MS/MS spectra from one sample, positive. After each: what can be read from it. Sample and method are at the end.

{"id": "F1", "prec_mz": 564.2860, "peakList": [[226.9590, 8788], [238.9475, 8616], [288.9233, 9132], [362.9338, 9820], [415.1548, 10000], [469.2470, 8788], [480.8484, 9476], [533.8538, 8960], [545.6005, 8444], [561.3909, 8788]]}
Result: Best ion formula, uncertain: C35H38N3O4+. Another ion of the same compound would help confirm this. Elutes at 459 s.

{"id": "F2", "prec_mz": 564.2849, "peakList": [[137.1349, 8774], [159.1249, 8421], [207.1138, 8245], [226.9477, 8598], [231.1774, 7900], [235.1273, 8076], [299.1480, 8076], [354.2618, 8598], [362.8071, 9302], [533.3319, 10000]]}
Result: Best ion formula, uncertain: C35H38N3O4+. Another ion of the same compound would help confirm this. Elutes at 460 s.

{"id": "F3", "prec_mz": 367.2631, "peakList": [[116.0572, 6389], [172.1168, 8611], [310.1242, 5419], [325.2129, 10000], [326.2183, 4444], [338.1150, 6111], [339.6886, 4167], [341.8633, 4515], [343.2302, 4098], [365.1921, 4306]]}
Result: Best ion formula, uncertain: C23H36NaO2+. Another ion of the same compound would help confirm this. Elutes at 463 s.

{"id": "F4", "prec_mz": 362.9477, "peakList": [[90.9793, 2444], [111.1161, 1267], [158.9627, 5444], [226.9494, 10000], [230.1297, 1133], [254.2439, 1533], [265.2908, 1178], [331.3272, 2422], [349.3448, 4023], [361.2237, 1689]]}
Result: Likely inorganic or metal-containing ion. A better scan would help confirm this. (p = 0.73). Elutes at 664 s.

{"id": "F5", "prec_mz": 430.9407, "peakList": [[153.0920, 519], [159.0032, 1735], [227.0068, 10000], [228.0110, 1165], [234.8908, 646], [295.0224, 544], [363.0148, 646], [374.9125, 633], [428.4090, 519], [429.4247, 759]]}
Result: Likely inorganic or metal-containing ion. A better scan would help confirm this. (p = 0.55). Elutes at 669 s.

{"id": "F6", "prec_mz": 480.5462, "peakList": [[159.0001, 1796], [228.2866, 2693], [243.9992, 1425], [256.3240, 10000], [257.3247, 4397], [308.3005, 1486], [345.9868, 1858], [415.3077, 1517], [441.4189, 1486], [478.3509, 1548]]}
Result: Best ion formula, uncertain: C33H70N+. A better scan would help confirm this. Some main peaks are unassigned, so the spectrum may be mixed. Elutes at 706 s.

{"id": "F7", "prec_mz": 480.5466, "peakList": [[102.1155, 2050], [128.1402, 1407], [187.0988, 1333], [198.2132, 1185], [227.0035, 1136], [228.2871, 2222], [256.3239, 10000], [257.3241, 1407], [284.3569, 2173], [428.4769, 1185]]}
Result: Best ion formula, uncertain: C33H70N+. A better scan would help confirm this. Some main peaks are unassigned, so the spectrum may be mixed. Elutes at 708 s.

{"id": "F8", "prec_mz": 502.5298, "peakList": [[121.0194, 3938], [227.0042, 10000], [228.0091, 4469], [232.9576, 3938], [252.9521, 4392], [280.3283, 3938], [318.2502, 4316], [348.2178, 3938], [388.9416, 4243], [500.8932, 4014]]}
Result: Best ion formula, uncertain: C33H69NNa+. Another ion of the same compound would help confirm this. Some main peaks are unassigned, so the spectrum may be mixed. Elutes at 709 s.

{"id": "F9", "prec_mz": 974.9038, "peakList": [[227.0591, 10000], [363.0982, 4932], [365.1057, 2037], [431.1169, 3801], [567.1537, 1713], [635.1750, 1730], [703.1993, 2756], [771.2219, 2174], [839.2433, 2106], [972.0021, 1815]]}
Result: Best ion formula, uncertain: C62H120NO6+. A better scan would help confirm this. Elutes at 733 s.

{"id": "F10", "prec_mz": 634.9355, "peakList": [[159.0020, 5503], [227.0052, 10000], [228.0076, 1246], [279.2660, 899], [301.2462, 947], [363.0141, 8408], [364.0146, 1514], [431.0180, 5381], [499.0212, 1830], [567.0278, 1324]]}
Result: Likely inorganic or metal-containing ion. A better scan would help confirm this. (p = 0.57). Elutes at 741 s.

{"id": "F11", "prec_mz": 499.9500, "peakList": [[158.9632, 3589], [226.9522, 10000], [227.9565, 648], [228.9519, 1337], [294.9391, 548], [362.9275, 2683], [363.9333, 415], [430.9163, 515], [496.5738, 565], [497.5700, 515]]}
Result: Likely inorganic or metal-containing ion. (p = 0.80). Elutes at 745 s.

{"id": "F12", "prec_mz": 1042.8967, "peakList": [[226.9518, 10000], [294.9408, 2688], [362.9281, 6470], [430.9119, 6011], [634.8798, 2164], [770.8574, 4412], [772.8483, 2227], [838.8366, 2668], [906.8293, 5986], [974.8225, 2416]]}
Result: Best ion formula, uncertain: C63H121NNaO8+. Another ion of the same compound would help confirm this. Some main peaks are unassigned, so the spectrum may be mixed. Elutes at 749 s.

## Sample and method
Sample origin: Cyanobacteria
Instrument: maXis
Preparation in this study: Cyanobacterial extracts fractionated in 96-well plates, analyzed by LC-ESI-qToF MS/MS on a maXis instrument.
Sample metadata: method: LC-ESI-qToF MS/MS, maXis
Title: Cyanobacteria
Repository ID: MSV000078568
